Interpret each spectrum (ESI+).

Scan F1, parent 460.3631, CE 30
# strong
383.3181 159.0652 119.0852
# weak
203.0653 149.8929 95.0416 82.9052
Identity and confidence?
Ion formula probably C25H50NO6+. It comes off at 1486 s.
Assigned peaks: 119.0852 C9H11+; 159.0652 C7H11O4+

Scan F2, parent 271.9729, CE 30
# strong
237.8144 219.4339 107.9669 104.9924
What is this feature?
Reads as salt cluster ion (C4H6NO7Na4+). This scan alone may not settle the call. Confidence 0.94. It comes off at 1487 s.

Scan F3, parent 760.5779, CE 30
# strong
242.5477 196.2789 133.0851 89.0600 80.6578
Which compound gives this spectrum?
Ion formula probably C38H82NO13+. Confidence 0.65. It comes off at 1488 s.
Structure candidates for C38H78O13 [M+NH4]+, most likely first: 0.16 CCCCCCCCCCCCCCOCCOCCOCCOCCOCCOCCOCCOCCOCCOCCOCCOCCO; 0.04 CCCCCCCCCCCCOCCOCCOCCOCCOCCOCCOCCOCCOCCOCCOCCOCCOCC; 0.80 something else
Assigned peaks: 89.0600 C4H9O2+; 133.0851 C6H13O3+

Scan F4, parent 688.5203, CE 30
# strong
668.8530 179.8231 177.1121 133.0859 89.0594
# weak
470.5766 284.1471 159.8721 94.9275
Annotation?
[M+NH4]+ of C34H70O12; a weak lead is CCCCCCCCCCCCOCCOCCOCCOCCOCCOCCOCCOCCOCCOCCOCCO or something close to it. Class: Organooxygen compounds. Confidence 0.65. It comes off at 1490 s.
Structure candidates for C34H70O12 [M+NH4]+, most likely first: 0.65 CCCCCCCCCCCCOCCOCCOCCOCCOCCOCCOCCOCCOCCOCCOCCO; 0.35 something else
Assigned peaks: 89.0594 C4H9O2+; 133.0859 C6H13O3+; 177.1121 C8H17O4+

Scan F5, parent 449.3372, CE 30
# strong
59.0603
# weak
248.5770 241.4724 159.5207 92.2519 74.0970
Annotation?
Ion formula probably C26H45N2O4+. This scan alone may not settle the call. Confidence 0.86. It comes off at 1486 s.
Assigned peaks: 59.0603 C2H7N2+; 74.0970 C4H12N+

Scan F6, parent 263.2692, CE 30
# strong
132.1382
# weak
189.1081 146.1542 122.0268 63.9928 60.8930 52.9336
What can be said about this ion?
Ion formula probably C14H35N2O2+. This scan alone may not settle the call. Confidence 0.71. It comes off at 1487 s.
Assigned peaks: 132.1382 C7H18NO+; 146.1542 C8H20NO+

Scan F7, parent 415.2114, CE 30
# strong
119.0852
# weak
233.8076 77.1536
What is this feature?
Composition C24H31O6+; not identified further. This scan alone may not settle the call. Confidence 0.93. The spectrum may be mixed. It comes off at 1490 s.
Structure candidates, most likely first: 0.28 Schizandrin, COc1cc2c(c(OC)c1OC)-c1c(cc(OC)c(OC)c1OC)CC(C)(O)C(C)C2 as [M+H-H2O]+; 0.04 Dimethyldibenzylidene sorbitol, Cc1ccc(C2OC3COC(c4ccc(C)c(C)c4)OC3C(C(O)CO)O2)cc1C as [M+H]+; 0.68 something else
Assigned peaks: 119.0852 C9H11+

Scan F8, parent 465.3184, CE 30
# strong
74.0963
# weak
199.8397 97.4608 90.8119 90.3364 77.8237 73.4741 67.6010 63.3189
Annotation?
Composition C25H46NaO6+; not identified further. This ion alone may not settle the call. Some main peaks are unassigned, so the spectrum may be mixed. The spectrum may be mixed. It comes off at 1488 s.

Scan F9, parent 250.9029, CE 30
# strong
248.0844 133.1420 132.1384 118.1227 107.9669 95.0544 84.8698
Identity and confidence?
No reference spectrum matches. Formula: undetermined. The spectrum may be mixed. It comes off at 1489 s.

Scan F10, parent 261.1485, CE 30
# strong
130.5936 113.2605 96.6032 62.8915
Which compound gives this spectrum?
Composition C16H21O3+; not identified further. This ion alone may not settle the call. Some main peaks are unassigned, so the spectrum may be mixed. It comes off at 1489 s.

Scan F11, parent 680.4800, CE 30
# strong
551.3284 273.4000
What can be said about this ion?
[M+NH4]+ of C42H63O4P; best candidate, uncertain: Tris(2,4-di-tert-butylphenyl)phosphate, CC(C)(C)c1ccc(OP(=O)(Oc2ccc(C(C)(C)C)cc2C(C)(C)C)Oc2ccc(C(C)(C)C)cc2C(C)(C)C)c(C(C)(C)C)c1. This scan alone may not settle the call. Confidence 0.55. It comes off at 1489 s.
Structure candidates for C42H63O4P [M+NH4]+, most likely first: 0.55 Tris(2,4-di-tert-butylphenyl)phosphate, CC(C)(C)c1ccc(OP(=O)(Oc2ccc(C(C)(C)C)cc2C(C)(C)C)Oc2ccc(C(C)(C)C)cc2C(C)(C)C)c(C(C)(C)C)c1; 0.45 something else
Assigned peaks: 551.3284 C34H48O4P+

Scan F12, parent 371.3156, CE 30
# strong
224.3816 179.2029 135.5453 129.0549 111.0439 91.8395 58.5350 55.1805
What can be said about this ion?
Composition C22H43O4+; not identified further. Some main peaks are unassigned, so the spectrum may be mixed. It comes off at 1485 s.

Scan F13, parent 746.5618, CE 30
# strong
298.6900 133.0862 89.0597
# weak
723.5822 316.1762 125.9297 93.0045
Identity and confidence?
Ion formula probably C37H80NO13+. Confidence 0.65. It comes off at 1488 s.
Assigned peaks: 89.0597 C4H9O2+; 133.0862 C6H13O3+

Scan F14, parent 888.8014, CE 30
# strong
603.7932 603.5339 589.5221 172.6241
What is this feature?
C56H106NO6+; most likely C56H102O6 as [M+NH4]+. No structure assigned. It comes off at 1490 s.

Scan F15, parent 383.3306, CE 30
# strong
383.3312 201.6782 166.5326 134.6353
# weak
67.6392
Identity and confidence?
Ion formula probably C27H43O+. This scan alone may not settle the call. It comes off at 1488 s.

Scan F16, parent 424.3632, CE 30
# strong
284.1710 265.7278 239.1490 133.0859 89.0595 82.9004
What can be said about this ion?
[M+NH4]+ of C22H46O6; probably Laureth-5, CCCCCCCCCCCCOCCOCCOCCOCCOCCO or a near isomer. Confidence 0.70. It comes off at 1489 s.
Structure candidates for C22H46O6 [M+NH4]+, most likely first: 0.70 Laureth-5, CCCCCCCCCCCCOCCOCCOCCOCCOCCO; 0.30 something else
Assigned peaks: 239.1490 C10H23O6+

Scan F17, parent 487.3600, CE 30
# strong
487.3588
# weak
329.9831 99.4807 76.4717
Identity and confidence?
Ion formula probably C25H52NaO7+. This ion alone may not settle the call. It comes off at 1488 s.

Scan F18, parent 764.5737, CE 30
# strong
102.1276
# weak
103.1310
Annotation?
Ion formula probably C37H82NO14+. This ion alone may not settle the call. Confidence 0.53. It comes off at 1487 s.
Assigned peaks: 102.1276 C6H16N+

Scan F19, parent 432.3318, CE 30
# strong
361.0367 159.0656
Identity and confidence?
Ion formula probably C23H46NO6+. It comes off at 1486 s.
Assigned peaks: 159.0656 C7H11O4+

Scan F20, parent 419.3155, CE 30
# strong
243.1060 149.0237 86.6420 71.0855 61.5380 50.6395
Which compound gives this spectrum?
Composition C26H43O4+; not identified further. Some main peaks are unassigned, so the spectrum may be mixed. It comes off at 1489 s.

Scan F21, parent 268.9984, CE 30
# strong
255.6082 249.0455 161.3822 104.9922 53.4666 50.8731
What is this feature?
Reads as salt cluster ion (C6H9O6Na4+). This scan alone may not settle the call. Confidence 0.95. It comes off at 1488 s.

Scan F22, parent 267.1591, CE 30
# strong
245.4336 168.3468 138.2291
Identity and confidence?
Ion formula probably C15H23O4+. This scan alone may not settle the call. Some main peaks are unassigned, so the spectrum may be mixed. The spectrum may be mixed. It comes off at 1488 s.

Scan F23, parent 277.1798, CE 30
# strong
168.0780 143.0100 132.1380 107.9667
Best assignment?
Ion formula probably C17H25O3+. This ion alone may not settle the call. Some main peaks are unassigned, so the spectrum may be mixed. The spectrum may be mixed. It comes off at 1485 s.

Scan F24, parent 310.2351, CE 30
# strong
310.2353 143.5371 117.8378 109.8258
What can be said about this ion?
Composition C16H33NNaO3+; not identified further. This ion alone may not settle the call. It comes off at 1490 s.

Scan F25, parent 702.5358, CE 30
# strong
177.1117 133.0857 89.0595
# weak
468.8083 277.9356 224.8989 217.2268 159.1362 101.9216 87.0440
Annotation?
Ion formula probably C35H76NO12+. Confidence 0.58. It comes off at 1485 s.
Structure candidates for C35H72O12 [M+NH4]+, most likely first: 0.41 CCCCCCCCCCCCCOCCOCCOCCOCCOCCOCCOCCOCCOCCOCCOCCO; 0.59 something else
Assigned peaks: 87.0440 C4H7O2+; 89.0595 C4H9O2+; 133.0857 C6H13O3+; 177.1117 C8H17O4+

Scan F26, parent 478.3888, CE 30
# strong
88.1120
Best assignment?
Composition C29H52NO4+; not identified further. Class: Steroids and steroid derivatives. This scan alone may not settle the call. Confidence 0.90. It comes off at 1486 s.
Assigned peaks: 88.1120 C5H14N+

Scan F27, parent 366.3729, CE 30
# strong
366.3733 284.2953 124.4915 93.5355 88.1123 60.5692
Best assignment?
Ion formula probably C24H48NO+. This scan alone may not settle the call. It comes off at 1485 s.

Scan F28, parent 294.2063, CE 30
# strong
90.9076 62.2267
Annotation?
Ion formula probably C17H28NO3+. This scan alone may not settle the call. Some main peaks are unassigned, so the spectrum may be mixed. It comes off at 1486 s.

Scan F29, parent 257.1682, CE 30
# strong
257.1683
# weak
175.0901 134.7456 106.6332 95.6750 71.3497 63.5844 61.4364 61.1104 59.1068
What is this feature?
Ion formula probably C13H25N2OS+. This scan alone may not settle the call. It comes off at 1487 s.

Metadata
Species: Caenorhabditis elegans
Acquired on: Thermo Orbitrap ID-X Tribrid
Sample: medium: NGM plates with OP50, 51 mM NaCl; method: positive mode lipidomics, C18; genotype: wild type; material: whole worms (day 1 adults); time: day 1 adult; chromatography: Reversed phase; Thermo Accucore Vanquish C18+ UHPLC (100 x 2.1mm, 1.5um)
Title: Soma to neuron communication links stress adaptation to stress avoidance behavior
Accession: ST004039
